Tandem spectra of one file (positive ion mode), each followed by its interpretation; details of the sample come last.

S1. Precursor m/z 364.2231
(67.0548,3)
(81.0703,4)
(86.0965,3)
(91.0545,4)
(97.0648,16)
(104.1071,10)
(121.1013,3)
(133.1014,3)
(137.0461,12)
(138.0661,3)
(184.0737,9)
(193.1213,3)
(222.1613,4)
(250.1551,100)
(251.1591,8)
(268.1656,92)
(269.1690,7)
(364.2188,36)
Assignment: Tentative composition C19H30N3O4+. This spectrum alone may not be enough to confirm it. RT = 220 s.
Peak formulas, by exact mass: 97.0648 C6H9O+; 104.1071 C5H14NO+; 250.1551 C13H20N3O2+; 268.1656 C13H22N3O3+ loss of C6H8O

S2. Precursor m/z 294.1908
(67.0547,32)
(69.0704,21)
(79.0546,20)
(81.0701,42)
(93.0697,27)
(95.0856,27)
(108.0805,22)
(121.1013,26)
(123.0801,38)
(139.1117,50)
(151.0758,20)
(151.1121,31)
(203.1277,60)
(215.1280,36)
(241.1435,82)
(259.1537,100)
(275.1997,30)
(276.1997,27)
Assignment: Precursor loses H2O + NH3 to 259.1537, C3H9NO2 to 203.1277. Formula candidates: C13H28NO6+, score 0.68. If right, neutral C13H24O6, [M+NH4]+. Under C13H28NO6+: peaks explained: 259.1537 C13H23O5+, 241.1435 C13H21O4+, 215.1280 C11H19O4+, 203.1277 C10H19O4+, 151.1121 C10H15O+, 151.0758 C9H11O2+, 139.1117 C9H15O+, 123.0801 C8H11O+, 121.1013 C9H13+, 95.0856 C7H11+, 93.0697 C7H9+, 81.0701 C6H9+, 79.0546 C6H7+, 69.0704 C5H9+, 67.0547 C5H7+. RT = 211 s

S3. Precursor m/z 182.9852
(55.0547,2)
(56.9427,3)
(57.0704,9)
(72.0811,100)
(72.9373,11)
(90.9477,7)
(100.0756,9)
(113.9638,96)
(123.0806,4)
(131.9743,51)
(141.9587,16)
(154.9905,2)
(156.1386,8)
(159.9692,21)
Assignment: Probably not a sample metabolite as such: iron adduct ion, FeC5H7N2O2+. RT = 204 s

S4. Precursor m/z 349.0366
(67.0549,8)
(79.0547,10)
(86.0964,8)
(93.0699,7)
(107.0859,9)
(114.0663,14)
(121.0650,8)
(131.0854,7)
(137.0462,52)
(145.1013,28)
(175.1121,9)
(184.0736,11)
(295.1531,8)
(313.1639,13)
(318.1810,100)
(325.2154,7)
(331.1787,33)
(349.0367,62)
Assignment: The ion is C12H14KN4O4S+. This ion alone may not settle the call. RT = 214 s

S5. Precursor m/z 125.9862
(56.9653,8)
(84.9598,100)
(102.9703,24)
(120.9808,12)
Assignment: Probably not a sample metabolite as such: calcium adduct ion, CaC3H4NO2+. RT = 217 s

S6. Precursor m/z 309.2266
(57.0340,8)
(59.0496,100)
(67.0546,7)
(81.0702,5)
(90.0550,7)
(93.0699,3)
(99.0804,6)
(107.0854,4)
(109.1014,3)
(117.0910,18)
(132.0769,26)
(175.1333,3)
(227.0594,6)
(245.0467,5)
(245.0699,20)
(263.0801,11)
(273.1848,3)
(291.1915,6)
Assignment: [M+H]+ of C15H32O6; a weak lead is PPG (5), CC(O)COC(C)COC(C)COC(C)COC(C)CO or something close to it. Class: Organooxygen compounds. RT = 206 s.
Chance of each structure for C15H32O6 [M+H]+: PPG (5), CC(O)COC(C)COC(C)COC(C)COC(C)CO: 0.45; CC(O)COC(C)COCC(C)OCC(C)OCC(C)O: 0.11; 2-[2-(2-hydroxypropoxy)propoxy]-7-methyloctane-1,5,7-triol, CC(O)COC(C)COC(CO)CCC(O)CC(C)(C)O: 0.04; something else: 0.40
Peak formulas, by exact mass: 57.0340 C3H5O+; 59.0496 C3H7O+; 67.0546 C5H7+; 81.0702 C6H9+; 99.0804 C6H11O+; 117.0910 C6H13O2+

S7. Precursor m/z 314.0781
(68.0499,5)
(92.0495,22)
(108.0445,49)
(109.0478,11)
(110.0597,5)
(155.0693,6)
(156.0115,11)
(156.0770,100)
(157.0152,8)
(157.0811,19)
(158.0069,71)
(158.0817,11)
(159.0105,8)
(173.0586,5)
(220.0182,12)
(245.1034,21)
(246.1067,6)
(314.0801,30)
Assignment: Low-mass fragments fit 158.0817 C7H12NO3+, 108.0445 C6H6NO+, 92.0495 C6H6N+, 68.0499 C4H6N+. RT = 214 s

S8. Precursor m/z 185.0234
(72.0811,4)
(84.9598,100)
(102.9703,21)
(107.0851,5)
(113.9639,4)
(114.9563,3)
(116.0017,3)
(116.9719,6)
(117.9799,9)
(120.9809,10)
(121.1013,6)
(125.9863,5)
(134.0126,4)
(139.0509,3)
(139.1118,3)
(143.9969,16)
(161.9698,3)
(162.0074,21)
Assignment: Probably not a sample metabolite as such: calcium adduct ion, CaC5H9N2O3+. RT = 208 s

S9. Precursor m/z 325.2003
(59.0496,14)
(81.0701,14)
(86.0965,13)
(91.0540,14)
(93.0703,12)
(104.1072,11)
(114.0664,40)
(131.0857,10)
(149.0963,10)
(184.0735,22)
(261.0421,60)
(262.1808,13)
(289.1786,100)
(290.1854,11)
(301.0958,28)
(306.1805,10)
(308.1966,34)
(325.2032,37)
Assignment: Precursor loses 2 H2O to 289.1786. Low-mass fragments fit 149.0963 C10H13O+, 131.0857 C10H11+, 104.1072 C5H14NO+, 93.0703 C7H9+, 91.0540 C7H7+, 86.0965 C5H12N+, 81.0701 C6H9+, 59.0496 C3H7O+. RT = 214 s

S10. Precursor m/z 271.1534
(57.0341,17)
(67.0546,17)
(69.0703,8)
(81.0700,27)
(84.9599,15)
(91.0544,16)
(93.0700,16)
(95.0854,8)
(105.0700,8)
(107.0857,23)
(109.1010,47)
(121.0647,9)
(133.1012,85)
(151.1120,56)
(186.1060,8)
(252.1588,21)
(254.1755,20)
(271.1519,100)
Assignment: Precursor loses C6H10O5 to 109.1010. Formula candidates: C14H23O5+, score 0.51. Under C14H23O5+: assigned ions: 151.1120 C10H15O+, 133.1012 C10H13+, 121.0647 C8H9O+, 109.1010 C8H13+, 107.0857 C8H11+, 105.0700 C8H9+, 95.0854 C7H11+, 93.0700 C7H9+, 91.0544 C7H7+, 81.0700 C6H9+, 69.0703 C5H9+, 67.0546 C5H7+, 57.0341 C3H5O+. RT = 220 s

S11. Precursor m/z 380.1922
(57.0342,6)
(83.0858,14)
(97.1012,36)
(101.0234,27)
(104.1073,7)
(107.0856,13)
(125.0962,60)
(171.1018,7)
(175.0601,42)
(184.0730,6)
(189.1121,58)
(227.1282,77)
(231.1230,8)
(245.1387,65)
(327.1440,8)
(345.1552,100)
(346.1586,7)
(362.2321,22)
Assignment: Tentative composition C16H30NO9+. RT = 215 s.
Peak formulas, by exact mass: 57.0342 C3H5O+; 83.0858 C6H11+; 97.1012 C7H13+; 101.0234 C4H5O3+; 107.0856 C8H11+; 125.0962 C8H13O+; 171.1018 C9H15O3+; 175.0601 C7H11O5+; 189.1121 C9H17O4+; 227.1282 C12H19O4+; 231.1230 C11H19O5+; 245.1387 C12H21O5+; 327.1440 C16H23O7+ loss of 2 H2O + NH3; 345.1552 C16H25O8+ loss of H2O + NH3

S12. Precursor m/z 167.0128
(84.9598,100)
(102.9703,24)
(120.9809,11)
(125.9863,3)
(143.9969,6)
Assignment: Likely inorganic or metal-containing ion. RT = 221 s

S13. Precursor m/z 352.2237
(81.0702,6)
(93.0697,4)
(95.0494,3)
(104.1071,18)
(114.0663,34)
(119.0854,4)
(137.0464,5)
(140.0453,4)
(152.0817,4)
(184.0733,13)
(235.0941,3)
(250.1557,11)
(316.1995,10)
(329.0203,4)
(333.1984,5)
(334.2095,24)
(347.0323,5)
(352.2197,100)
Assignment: Low-mass fragments fit 152.0817 C7H10N3O+, 140.0453 C5H6N3O2+, 119.0854 C9H11+, 104.1071 C5H14NO+, 95.0494 C6H7O+, 93.0697 C7H9+, 81.0702 C6H9+. RT = 212 s

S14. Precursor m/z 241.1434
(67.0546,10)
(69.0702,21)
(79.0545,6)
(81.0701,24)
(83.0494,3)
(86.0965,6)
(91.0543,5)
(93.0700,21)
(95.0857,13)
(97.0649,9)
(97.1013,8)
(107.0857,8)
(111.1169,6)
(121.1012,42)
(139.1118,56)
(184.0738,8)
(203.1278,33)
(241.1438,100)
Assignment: Precursor loses C6H10O4 to 95.0857. Low-mass fragments fit 139.1118 C9H15O+, 121.1012 C9H13+, 111.1169 C8H15+, 107.0857 C8H11+, 97.1013 C7H13+, 97.0649 C6H9O+, 95.0857 C7H11+, 93.0700 C7H9+, 91.0543 C7H7+, 86.0965 C5H12N+, 83.0494 C5H7O+, 81.0701 C6H9+, 79.0545 C6H7+, 69.0702 C5H9+, 67.0546 C5H7+. RT = 210 s

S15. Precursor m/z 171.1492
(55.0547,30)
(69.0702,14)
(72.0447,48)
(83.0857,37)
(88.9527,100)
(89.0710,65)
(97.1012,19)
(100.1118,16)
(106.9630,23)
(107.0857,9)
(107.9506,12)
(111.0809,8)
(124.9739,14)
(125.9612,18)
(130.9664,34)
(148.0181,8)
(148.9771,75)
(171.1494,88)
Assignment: Ion C9H19N2O+, likely [M+H]+ of C9H18N2O; structure open. RT = 219 s

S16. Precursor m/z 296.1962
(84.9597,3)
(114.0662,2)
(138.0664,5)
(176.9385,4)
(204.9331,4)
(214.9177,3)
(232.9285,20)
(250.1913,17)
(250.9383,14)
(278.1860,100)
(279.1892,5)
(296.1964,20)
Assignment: Ion C15H26N3O3+, likely [M+H]+ of C15H25N3O3; structure open. RT = 221 s.
Peak formulas, by exact mass: 138.0664 C6H8N3O+; 250.1913 C14H24N3O+ loss of CH2O2; 278.1860 C15H24N3O2+ loss of H2O; 296.1964 C15H26N3O3+ precursor

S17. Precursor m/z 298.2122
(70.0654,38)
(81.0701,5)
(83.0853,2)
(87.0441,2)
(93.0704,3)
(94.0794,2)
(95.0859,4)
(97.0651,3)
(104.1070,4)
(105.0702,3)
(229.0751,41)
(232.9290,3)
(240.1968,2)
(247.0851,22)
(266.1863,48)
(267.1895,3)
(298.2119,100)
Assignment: Tentative composition C15H28N3O3+. This ion alone may not settle the call. RT = 204 s.
Peak formulas, by exact mass: 70.0654 C4H8N+; 81.0701 C6H9+; 83.0853 C6H11+; 87.0441 C4H7O2+; 93.0704 C7H9+; 95.0859 C7H11+; 97.0651 C6H9O+; 104.1070 C5H14NO+; 105.0702 C8H9+; 240.1968 C14H26NO2+ loss of CH2N2O; 266.1863 C14H24N3O2+ loss of CH4O; 298.2119 C15H28N3O3+ precursor

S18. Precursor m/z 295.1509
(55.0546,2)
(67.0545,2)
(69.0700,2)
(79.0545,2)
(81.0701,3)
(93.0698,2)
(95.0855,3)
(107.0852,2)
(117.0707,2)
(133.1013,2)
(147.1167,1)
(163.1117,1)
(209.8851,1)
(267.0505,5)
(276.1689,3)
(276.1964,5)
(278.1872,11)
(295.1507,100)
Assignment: Low-mass fragments fit 133.1013 C10H13+, 117.0707 C9H9+, 107.0852 C8H11+, 95.0855 C7H11+, 93.0698 C7H9+, 81.0701 C6H9+, 79.0545 C6H7+, 69.0700 C5H9+, 67.0545 C5H7+, 55.0546 C4H7+. RT = 219 s

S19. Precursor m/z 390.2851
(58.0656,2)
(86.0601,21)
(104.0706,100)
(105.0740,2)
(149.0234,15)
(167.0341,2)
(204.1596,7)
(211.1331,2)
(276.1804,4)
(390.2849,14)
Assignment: Tentative composition C20H40NO6+. A better scan would help confirm this. RT = 218 s.
Peak formulas, by exact mass: 149.0234 C8H5O3+; 204.1596 C10H22NO3+; 276.1804 C13H26NO5+; 390.2849 C20H40NO6+ precursor

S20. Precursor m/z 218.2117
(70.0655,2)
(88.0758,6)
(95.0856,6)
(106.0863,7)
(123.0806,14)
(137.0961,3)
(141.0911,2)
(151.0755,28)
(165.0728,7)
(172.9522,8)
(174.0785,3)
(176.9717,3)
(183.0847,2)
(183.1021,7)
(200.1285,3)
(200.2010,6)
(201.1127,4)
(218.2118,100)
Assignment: The ion is C12H28NO2+. A better scan would help confirm this. RT = 205 s

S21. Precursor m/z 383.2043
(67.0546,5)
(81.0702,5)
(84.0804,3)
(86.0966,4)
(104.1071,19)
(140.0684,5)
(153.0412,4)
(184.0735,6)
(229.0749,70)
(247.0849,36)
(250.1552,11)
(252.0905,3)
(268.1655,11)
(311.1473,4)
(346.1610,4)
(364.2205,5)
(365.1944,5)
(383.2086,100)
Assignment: Low-mass fragments fit 104.1071 C5H14NO+, 86.0966 C5H12N+, 81.0702 C6H9+, 67.0546 C5H7+. RT = 205 s

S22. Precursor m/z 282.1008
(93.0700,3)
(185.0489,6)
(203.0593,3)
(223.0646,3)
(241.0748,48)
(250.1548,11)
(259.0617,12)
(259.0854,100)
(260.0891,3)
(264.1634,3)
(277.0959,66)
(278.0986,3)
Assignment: Likely metal adduct ion. RT = 221 s

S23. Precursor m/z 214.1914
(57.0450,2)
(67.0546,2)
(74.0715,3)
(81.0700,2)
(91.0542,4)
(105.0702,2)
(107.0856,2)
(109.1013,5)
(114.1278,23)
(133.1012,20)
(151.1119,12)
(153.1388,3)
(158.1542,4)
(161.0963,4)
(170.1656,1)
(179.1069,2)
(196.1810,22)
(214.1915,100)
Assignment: Tentative composition C11H24N3O+. RT = 210 s.
Peak formulas, by exact mass: 57.0450 C2H5N2+; 67.0546 C5H7+; 81.0700 C6H9+; 91.0542 C7H7+; 105.0702 C8H9+; 107.0856 C8H11+; 109.1013 C8H13+; 114.1278 C7H16N+; 153.1388 C9H17N2+ loss of C2H7NO; 158.1542 C9H20NO+ loss of C2H4N2; 170.1656 C9H20N3+ loss of C2H4O; 196.1810 C11H22N3+ loss of H2O; 214.1915 C11H24N3O+ precursor

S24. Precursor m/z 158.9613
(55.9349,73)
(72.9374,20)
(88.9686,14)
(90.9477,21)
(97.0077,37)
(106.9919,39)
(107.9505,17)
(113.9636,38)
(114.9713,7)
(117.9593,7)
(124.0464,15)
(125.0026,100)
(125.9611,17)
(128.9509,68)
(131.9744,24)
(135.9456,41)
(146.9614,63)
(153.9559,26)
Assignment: Likely inorganic or metal-containing ion. RT = 204 s

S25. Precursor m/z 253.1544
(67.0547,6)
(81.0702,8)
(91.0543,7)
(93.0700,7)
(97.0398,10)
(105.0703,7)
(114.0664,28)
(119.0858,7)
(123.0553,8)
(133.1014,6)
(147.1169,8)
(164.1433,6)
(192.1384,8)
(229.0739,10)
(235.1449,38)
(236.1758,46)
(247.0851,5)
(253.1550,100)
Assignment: Tentative composition C13H21N2O3+. RT = 211 s.
Peak formulas, by exact mass: 67.0547 C5H7+; 81.0702 C6H9+; 91.0543 C7H7+; 93.0700 C7H9+; 97.0398 C4H5N2O+; 105.0703 C8H9+; 119.0858 C9H11+; 123.0553 C6H7N2O+; 133.1014 C10H13+; 147.1169 C11H15+; 164.1433 C11H18N+ loss of C2H3NO3; 192.1384 C12H18NO+ loss of CH3NO2; 235.1449 C13H19N2O2+ loss of H2O; 253.1550 C13H21N2O3+ precursor
